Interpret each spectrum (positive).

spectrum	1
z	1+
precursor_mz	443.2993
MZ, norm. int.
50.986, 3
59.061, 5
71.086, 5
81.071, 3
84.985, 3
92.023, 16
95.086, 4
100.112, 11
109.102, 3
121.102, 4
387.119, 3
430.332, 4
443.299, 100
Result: Fragments with one fitting formula: 121.102 C9H13+, 109.102 C8H13+, 100.112 C6H14N+, 95.086 C7H11+, 81.071 C6H9+, 71.086 C5H11+. Retention 7.0 min.

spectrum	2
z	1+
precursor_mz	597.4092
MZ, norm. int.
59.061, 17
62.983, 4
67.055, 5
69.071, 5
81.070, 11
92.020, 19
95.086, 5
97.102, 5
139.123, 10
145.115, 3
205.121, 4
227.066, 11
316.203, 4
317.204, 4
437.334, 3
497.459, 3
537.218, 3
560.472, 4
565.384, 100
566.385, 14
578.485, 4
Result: Neutral losses: CH4O to 565.384. Fragments with one fitting formula: 139.123 C8H15N2+, 95.086 C7H11+, 81.070 C6H9+. Retention 7.0 min.

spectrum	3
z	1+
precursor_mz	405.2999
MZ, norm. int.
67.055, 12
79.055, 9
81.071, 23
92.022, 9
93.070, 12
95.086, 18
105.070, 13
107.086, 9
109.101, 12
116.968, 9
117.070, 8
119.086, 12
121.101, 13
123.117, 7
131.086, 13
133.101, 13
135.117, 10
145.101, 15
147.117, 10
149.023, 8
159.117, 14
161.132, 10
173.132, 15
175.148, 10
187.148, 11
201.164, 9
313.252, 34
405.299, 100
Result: Fragments with one fitting formula: 149.023 C8H5O3+, 131.086 C10H11+, 119.086 C9H11+, 117.070 C9H9+, 109.101 C8H13+, 107.086 C8H11+, 105.070 C8H9+, 95.086 C7H11+, 93.070 C7H9+, 81.071 C6H9+, 79.055 C6H7+, 67.055 C5H7+. Possible markers: 149.023 (phthalate). Retention 4.6 min.

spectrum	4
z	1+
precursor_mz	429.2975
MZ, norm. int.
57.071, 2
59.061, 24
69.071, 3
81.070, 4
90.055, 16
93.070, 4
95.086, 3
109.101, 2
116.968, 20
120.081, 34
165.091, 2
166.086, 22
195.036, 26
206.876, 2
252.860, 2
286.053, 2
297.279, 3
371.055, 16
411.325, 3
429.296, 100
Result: Fragments with one fitting formula: 120.081 C8H10N+, 95.086 C7H11+, 93.070 C7H9+, 90.055 C3H8NO2+, 81.070 C6H9+, 69.071 C5H9+, 57.071 C4H9+. Possible markers: 120.081 (phenylalanine immonium). Retention 5.8 min.

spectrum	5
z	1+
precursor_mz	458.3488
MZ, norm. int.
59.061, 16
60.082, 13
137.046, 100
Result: Fragments with one fitting formula: 137.046 C5H5N4O+. Formula candidates: C26H44N5O2+ (score 0.24, explains 58%). Retention 4.8 min.

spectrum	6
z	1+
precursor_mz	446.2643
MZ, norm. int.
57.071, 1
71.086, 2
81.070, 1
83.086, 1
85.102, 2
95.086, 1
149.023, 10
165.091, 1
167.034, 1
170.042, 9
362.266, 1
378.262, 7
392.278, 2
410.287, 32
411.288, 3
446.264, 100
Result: Fragments with one fitting formula: 85.102 C6H13+, 71.086 C5H11+. Retention 4.8 min.

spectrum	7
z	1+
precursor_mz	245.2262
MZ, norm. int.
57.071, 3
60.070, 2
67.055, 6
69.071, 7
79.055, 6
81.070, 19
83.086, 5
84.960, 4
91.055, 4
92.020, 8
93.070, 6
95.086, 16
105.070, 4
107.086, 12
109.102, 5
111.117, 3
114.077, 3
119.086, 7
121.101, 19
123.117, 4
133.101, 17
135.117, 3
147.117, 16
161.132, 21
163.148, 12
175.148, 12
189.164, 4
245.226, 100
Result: The ion is C18H29+. Confidence 1.00. Retention 4.7 min.
Possible structures for C18H30O [M+H-H2O]+ (probability): octadeca-7,9,12,15-tetraen-6-ol, CCC=CCC=CCC=CC=CC(O)CCCCC: 44% | octadeca-3,6,10,12-tetraen-9-ol, CCC=CCC=CCC(O)C=CC=CCCCCC: 6% | octadeca-4,6,9,12-tetraen-3-ol, CCCCCC=CCC=CCC=CC=CC(O)CC: 4% | something else: 46%
Assigned peaks: m/z 57.071 C4H9+ | m/z 67.055 C5H7+ | m/z 69.071 C5H9+ | m/z 79.055 C6H7+ | m/z 81.070 C6H9+ | m/z 83.086 C6H11+ | m/z 91.055 C7H7+ | m/z 93.070 C7H9+ | m/z 95.086 C7H11+ | m/z 105.070 C8H9+ | m/z 107.086 C8H11+ | m/z 109.102 C8H13+ | m/z 111.117 C8H15+ | m/z 119.086 C9H11+ | m/z 121.101 C9H13+ | m/z 123.117 C9H15+ | m/z 133.101 C10H13+ | m/z 135.117 C10H15+ | m/z 147.117 C11H15+ loss of C7H14 | m/z 163.148 C12H19+ loss of C6H10 | m/z 175.148 C13H19+ loss of C5H10 | m/z 189.164 C14H21+ loss of C4H8 | m/z 245.226 C18H29+ (precursor)

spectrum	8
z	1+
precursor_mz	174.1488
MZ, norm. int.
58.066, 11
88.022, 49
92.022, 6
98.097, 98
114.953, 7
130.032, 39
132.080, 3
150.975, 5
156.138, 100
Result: The ion is C9H20NO2+. Confidence 1.00. Retention 5.3 min.
Possible structures for C9H21NO3 [M+H-H2O]+ (probability): Triisopropanolamine, CC(O)CN(CC(C)O)CC(C)O: 30% | something else: 70%
Assigned peaks: m/z 58.066 C3H8N+ | m/z 98.097 C6H12N+ loss of C3H8O2 | m/z 156.138 C9H18NO+ loss of H2O

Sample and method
Organism: Homo sapiens
Instrument: Q-Exactive MS
Study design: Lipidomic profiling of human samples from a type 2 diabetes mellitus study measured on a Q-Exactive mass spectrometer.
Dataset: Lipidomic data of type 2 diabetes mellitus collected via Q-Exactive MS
